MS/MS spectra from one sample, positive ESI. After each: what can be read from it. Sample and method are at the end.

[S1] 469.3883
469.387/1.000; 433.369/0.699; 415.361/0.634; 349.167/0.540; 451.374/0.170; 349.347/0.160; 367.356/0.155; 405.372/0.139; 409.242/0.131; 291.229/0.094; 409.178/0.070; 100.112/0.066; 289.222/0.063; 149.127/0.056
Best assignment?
Ion C28H53O5+, likely [M+H]+ of C28H52O5; structure open. Confidence 0.84. Elutes at 1.4 min.
Annotated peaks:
- 349.347 C24H45O+
- 367.356 C24H47O2+
- 405.372 C27H49O2+
- 415.361 C28H47O2+
- 433.369 C28H49O3+
- 469.387 C28H53O5+ precursor

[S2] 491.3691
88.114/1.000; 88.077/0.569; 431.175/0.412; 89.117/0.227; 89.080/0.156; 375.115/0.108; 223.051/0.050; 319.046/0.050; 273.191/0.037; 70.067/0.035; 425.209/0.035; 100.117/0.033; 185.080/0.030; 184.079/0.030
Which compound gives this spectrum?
Ion formula C28H52NaO5+; adduct and structure open. Another ion of the same compound would help confirm this. Elutes at 1.4 min.

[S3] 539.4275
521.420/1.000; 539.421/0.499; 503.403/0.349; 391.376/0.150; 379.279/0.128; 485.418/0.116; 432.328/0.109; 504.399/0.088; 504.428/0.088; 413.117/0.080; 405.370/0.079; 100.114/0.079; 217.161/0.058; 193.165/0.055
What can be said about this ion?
Tentative composition C32H59O6+. A better scan would help confirm this. Confidence 0.65. Elutes at 1.4 min.
Annotated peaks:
- 485.418 C29H57O5+
- 521.420 C32H57O5+

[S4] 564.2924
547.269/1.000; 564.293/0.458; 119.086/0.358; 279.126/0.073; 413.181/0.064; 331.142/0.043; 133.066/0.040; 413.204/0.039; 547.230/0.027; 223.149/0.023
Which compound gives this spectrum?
Tentative composition C33H42NO7+. Confidence 0.57. Elutes at 1.5 min.
Annotated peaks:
- 119.086 C9H11+
- 547.269 C33H39O7+
- 564.293 C33H42NO7+ precursor

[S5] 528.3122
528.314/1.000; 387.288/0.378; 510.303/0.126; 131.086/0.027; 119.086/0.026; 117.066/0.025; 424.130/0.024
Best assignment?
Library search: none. Formula candidates: C22H46N3O11+ (91% of fragment height). Neutral losses: H2O to 510.303. Low-mass fragments fit 131.086 C10H11+, 119.086 C9H11+. Elutes at 1.5 min.

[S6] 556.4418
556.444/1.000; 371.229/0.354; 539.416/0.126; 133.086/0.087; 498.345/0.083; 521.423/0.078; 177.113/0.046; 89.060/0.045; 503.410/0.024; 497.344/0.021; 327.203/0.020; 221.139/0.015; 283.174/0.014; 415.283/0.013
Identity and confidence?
[M+NH4]+ of C28H58O9; a weak lead is Octaethylene glycol monododecyl ether, CCCCCCCCCCCCOCCOCCOCCOCCOCCOCCOCCOCCO or something close to it. Class: Organooxygen compounds. Confidence 0.60. Elutes at 1.5 min.
Structure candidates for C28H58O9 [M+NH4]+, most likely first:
- Octaethylene glycol monododecyl ether, CCCCCCCCCCCCOCCOCCOCCOCCOCCOCCOCCOCCO: 60%
- CCCCCCCCCCC(C)OCCOCCOCCOCCOCCOCCOCCOCCO (in silico): 3%
- none of these: 37%
Annotated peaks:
- 89.060 C4H9O2+
- 133.086 C6H13O3+
- 177.113 C8H17O4+
- 221.139 C10H21O5+
- 327.203 C14H31O8+
- 371.229 C16H35O9+
- 539.416 C28H59O9+
- 556.444 C28H62NO9+ precursor

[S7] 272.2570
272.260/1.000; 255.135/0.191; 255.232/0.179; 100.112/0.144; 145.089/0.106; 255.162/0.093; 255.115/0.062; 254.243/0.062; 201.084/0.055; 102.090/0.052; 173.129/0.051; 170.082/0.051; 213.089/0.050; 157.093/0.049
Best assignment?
Tentative composition C16H34NO2+. A better scan would help confirm this. Elutes at 1.6 min.

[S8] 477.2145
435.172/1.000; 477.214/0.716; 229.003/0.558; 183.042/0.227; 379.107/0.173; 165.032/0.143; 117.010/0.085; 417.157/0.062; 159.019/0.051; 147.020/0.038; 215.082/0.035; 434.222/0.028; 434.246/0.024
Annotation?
Tentative composition C22H39O7P2+. Class: Benzene and substituted derivatives. Confidence 0.74. Elutes at 1.6 min.
Annotated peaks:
- 165.032 C5H10O4P+
- 229.003 C5H11O6P2+
- 379.107 C15H25O7P2+
- 417.157 C19H31O6P2+
- 435.172 C19H33O7P2+
- 477.214 C22H39O7P2+ precursor

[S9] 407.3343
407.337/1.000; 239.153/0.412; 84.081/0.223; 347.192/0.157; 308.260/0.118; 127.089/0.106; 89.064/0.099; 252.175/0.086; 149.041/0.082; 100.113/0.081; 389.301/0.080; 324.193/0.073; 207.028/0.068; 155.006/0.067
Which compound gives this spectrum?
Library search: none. Formula: undetermined. Low-mass fragments fit 100.113 C6H14N+, 84.081 C5H10N+. Elutes at 1.7 min.

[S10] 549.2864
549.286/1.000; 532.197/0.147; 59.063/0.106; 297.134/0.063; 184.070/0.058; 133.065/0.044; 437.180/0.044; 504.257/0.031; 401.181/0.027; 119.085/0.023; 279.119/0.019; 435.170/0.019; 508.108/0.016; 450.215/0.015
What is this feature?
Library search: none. Formula: undetermined. Low-mass fragments fit 119.085 C9H11+. Elutes at 1.7 min.

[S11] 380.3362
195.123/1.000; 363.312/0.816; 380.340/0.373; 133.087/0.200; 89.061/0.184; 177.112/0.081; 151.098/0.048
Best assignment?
[M+NH4]+ of C20H42O5; probably 3,6,9,12-Tetraoxatetracosan-1-ol, CCCCCCCCCCCCOCCOCCOCCOCCO or a near isomer. Confidence 0.79. Elutes at 1.7 min.
Structure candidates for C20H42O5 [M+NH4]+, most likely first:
- 3,6,9,12-Tetraoxatetracosan-1-ol, CCCCCCCCCCCCOCCOCCOCCOCCO: 79%
- 2-[2-[2-[2-(3-methylundecoxy)ethoxy]ethoxy]ethoxy]ethanol, CCCCCCCCC(C)CCOCCOCCOCCOCCO: 4%
- none of these: 17%
Annotated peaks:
- 195.123 C8H19O5+
- 363.312 C20H43O5+
- 380.340 C20H46NO5+ precursor

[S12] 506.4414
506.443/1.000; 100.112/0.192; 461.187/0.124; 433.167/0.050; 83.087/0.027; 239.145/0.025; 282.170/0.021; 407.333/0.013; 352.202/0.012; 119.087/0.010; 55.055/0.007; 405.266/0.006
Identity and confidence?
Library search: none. Formula: undetermined. Low-mass fragments fit 119.087 C9H11+, 100.112 C6H14N+, 83.087 C6H11+. Elutes at 1.7 min.

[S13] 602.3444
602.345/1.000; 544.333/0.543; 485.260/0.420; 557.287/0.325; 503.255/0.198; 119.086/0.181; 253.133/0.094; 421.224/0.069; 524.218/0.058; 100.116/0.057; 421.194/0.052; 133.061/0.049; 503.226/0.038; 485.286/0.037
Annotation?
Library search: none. Formula: undetermined. Neutral losses: C2H7N to 557.287. Low-mass fragments fit 119.086 C9H11+. Elutes at 1.7 min.

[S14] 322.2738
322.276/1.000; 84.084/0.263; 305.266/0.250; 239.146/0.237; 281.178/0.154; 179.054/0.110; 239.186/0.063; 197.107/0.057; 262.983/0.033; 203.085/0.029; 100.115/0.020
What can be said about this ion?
Tentative composition C20H36NO2+. Elutes at 1.8 min.

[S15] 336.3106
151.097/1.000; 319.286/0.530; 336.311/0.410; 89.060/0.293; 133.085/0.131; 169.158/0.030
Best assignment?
[M+NH4]+ of C18H38O4; probably Triethylene Glycol Monododecyl Ether, CCCCCCCCCCCCOCCOCCOCCO or a near isomer. Class: Organooxygen compounds. Confidence 0.80. Elutes at 1.8 min.
Structure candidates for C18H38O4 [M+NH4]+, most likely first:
- Triethylene Glycol Monododecyl Ether, CCCCCCCCCCCCOCCOCCOCCO: 80%
- 2-[2-[2-(10-methylundecoxy)ethoxy]ethoxy]ethanol, CC(C)CCCCCCCCCOCCOCCOCCO: 3%
- none of these: 17%
Annotated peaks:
- 151.097 C6H15O4+
- 319.286 C18H39O4+
- 336.311 C18H42NO4+ precursor

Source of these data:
Species: Homo sapiens
Treatment: rest
Clinical group: scleroderma with PAH
Method: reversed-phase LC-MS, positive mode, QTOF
Material: plasma
Dataset: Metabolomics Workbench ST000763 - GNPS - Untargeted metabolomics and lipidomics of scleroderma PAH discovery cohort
